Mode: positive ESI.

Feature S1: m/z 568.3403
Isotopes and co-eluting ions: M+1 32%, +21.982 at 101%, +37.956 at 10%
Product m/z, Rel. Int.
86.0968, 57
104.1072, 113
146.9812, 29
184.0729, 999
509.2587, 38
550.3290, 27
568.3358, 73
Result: Probably LPC 22:6, C30H50NO7P, as [M+H]+. Retention time: 246 s. Energy setting: 25.
Peak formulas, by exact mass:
  m/z 86.0968 C5H12N+
  m/z 104.1072 C5H14NO+
  m/z 184.0729 C5H15NO4P+
  m/z 568.3358 C30H51NO7P+ (precursor)

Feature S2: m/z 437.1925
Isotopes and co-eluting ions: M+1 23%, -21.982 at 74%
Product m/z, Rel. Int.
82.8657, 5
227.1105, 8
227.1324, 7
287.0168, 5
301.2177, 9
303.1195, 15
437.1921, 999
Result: Best ion formula, uncertain: C24H30NaO6+. Retention time: 247 s. Energy setting: 25.

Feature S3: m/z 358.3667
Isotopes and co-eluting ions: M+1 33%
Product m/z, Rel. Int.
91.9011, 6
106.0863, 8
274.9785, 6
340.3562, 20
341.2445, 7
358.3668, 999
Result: Best ion formula, uncertain: C22H48NO2+. This scan alone may not settle the call. Retention time: 248 s. Energy setting: 25.

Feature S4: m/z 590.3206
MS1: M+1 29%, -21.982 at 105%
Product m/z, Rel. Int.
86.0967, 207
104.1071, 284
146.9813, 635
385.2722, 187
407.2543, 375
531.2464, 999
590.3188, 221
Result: The ion is C30H50NNaO7P+. Retention time: 249 s. Energy setting: 25.
Peak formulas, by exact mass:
  m/z 86.0967 C5H12N+
  m/z 104.1071 C5H14NO+
  m/z 146.9813 C2H5NaO4P+
  m/z 407.2543 C18H41NaO6P+
  m/z 590.3188 C30H50NNaO7P+ (precursor)

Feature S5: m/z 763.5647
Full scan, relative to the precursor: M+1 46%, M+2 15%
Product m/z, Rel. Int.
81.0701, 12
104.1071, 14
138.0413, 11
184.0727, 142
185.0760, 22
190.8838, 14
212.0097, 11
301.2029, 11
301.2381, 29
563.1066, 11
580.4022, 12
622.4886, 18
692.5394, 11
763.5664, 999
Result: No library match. Formula: undetermined. Low-mass fragments fit 104.1071 C5H14NO+, 81.0701 C6H9+. Retention time: 249 s. Energy setting: 25.

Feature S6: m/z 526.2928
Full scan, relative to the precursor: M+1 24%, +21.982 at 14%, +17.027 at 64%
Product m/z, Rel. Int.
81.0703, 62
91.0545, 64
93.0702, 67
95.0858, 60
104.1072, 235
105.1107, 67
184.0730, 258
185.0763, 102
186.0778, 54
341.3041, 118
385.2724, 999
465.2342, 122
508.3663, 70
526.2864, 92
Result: Best ion formula, uncertain: C27H45NO7P+. Retention time: 249 s. Energy setting: 25.

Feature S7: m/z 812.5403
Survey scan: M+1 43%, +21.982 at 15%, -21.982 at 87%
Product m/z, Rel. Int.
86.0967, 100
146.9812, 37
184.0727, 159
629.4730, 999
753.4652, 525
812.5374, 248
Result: Probably PC 34:2;O2, C42H80NO10P, as [M+Na]+. This ion alone may not settle the call. Retention time: 250 s. Energy setting: 25.
Peak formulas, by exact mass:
  m/z 86.0967 C5H12N+
  m/z 629.4730 C39H66O4P+
  m/z 812.5374 C42H80NNaO10P+ (precursor)

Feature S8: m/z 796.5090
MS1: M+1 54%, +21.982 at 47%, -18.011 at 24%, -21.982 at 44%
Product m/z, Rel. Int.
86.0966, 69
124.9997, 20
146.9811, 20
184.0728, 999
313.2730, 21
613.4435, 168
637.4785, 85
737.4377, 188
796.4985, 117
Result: Probably PS 37:5, C43H74NO10P, as [M+H]+. Retention time: 253 s. Energy setting: 25.
Peak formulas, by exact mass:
  m/z 86.0966 C5H12N+
  m/z 184.0728 C5H15NO4P+
  m/z 613.4435 C31H66O9P+
  m/z 637.4785 C34H70O8P+
  m/z 737.4377 C40H66O10P+

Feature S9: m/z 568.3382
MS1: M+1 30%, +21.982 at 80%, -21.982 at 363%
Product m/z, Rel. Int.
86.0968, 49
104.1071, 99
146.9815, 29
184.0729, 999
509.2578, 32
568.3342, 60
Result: Probably LPC 22:6, C30H50NO7P, as [M+H]+. Retention time: 253 s. Energy setting: 25.
Peak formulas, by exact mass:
  m/z 86.0968 C5H12N+
  m/z 104.1071 C5H14NO+
  m/z 184.0729 C5H15NO4P+
  m/z 568.3342 C30H51NO7P+ (precursor)

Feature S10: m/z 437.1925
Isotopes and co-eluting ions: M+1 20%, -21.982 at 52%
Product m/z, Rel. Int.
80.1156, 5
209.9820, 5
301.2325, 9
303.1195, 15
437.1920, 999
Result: Best ion formula, uncertain: C24H30NaO6+. Retention time: 254 s. Energy setting: 25.

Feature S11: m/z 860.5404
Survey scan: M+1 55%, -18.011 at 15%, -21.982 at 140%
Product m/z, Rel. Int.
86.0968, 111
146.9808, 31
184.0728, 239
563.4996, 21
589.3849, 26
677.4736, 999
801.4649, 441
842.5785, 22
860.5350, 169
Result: Probably PC 38:6;O2, C46H80NO10P, as [M+Na]+. Retention time: 255 s. Energy setting: 25.
Peak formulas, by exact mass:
  m/z 86.0968 C5H12N+
  m/z 860.5350 C46H80NNaO10P+ (precursor)

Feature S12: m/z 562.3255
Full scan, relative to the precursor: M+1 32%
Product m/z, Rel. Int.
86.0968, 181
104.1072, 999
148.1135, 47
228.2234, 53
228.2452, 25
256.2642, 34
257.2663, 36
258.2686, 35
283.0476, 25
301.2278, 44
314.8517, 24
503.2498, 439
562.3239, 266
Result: A weak lead: LPC 18:0, C26H54NO7P, [M+K]+. Retention time: 255 s. Energy setting: 25.
Peak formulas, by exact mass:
  m/z 86.0968 C5H12N+
  m/z 104.1072 C5H14NO+
  m/z 562.3239 C26H54KNO7P+ (precursor)

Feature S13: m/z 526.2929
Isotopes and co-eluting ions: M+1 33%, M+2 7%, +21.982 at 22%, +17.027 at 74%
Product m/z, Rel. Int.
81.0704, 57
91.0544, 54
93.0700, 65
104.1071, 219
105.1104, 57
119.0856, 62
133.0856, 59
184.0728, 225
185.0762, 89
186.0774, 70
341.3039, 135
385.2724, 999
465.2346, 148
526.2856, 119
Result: Best ion formula, uncertain: C27H45NO7P+. Retention time: 256 s. Energy setting: 25.

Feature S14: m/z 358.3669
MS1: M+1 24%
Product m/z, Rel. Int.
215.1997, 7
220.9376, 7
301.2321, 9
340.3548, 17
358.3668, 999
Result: Best ion formula, uncertain: C22H48NO2+. Retention time: 256 s. Energy setting: 25.

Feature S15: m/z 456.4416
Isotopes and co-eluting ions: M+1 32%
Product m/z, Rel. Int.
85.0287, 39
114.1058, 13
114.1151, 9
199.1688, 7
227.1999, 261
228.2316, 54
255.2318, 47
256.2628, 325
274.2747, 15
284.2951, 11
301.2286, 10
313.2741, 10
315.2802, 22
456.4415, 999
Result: Best ion formula, uncertain: C28H58NO3+. Retention time: 258 s. Energy setting: 25.
Peak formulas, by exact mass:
  m/z 85.0287 C4H5O2+
  m/z 228.2316 C14H30NO+
  m/z 255.2318 C16H31O2+
  m/z 256.2628 C16H34NO+
  m/z 274.2747 C16H36NO2+
  m/z 456.4415 C28H58NO3+ (precursor)

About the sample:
Mass spectrometer: Thermo Q Exactive Plus Orbitrap
Run type: pooled QC
Method: positive mode, reversed phase C18
Sample: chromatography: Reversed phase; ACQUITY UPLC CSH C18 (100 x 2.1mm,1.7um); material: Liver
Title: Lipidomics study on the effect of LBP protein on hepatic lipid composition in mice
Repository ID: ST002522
